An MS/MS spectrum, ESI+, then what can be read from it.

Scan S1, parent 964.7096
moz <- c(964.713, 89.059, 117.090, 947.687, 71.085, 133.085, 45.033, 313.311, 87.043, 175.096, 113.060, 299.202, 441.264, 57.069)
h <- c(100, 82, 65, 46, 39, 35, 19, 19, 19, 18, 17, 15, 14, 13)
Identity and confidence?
Ion formula probably C48H102NO17+. Retention 14.1 min.
Annotated peaks: 964.713 = C48H102NO17+ (precursor); 947.687 = C48H99O17+ loss of NH3; 441.264 = C27H37O5+; 313.311 = C20H41O2+; 299.202 = C20H27O2+; 175.096 = C8H15O4+; 133.085 = C6H13O3+; 117.090 = C6H13O2+; 113.060 = C6H9O2+; 89.059 = C4H9O2+; 87.043 = C4H7O2+; 45.033 = C2H5O+
Ranked candidates for C48H98O17 [M+NH4]+: 0.13 CCCCCCCCCCCCCCCCOCCOCCOCCOCCOCCOCCOCCOCCOCCOCCOCCOCCOCCOCCOCCOCCO; 0.04 CCCCCCCCCCCCCCOCCOCCOCCOCCOCCOCCOCCOCCOCCOCCOCCOCCOCCOCCOCCCOCCCO; 0.83 none of these

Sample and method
Species: Sandwithia guyanensis
MS platform: 6520 Quadrupole Time-of-Flight LC/MS
Preparation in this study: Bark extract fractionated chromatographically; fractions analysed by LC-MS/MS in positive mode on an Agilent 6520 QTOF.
Study design: Untargeted LC-MS/MS profiling of a Sandwithia guyanensis bark extract and its chromatographic fractions. The runs are fractions of one extract, so no group comparison is designed.
Material: bark
Fraction: F13
Project: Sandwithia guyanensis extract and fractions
Tags: Sandwithia, Euphorbiaceae
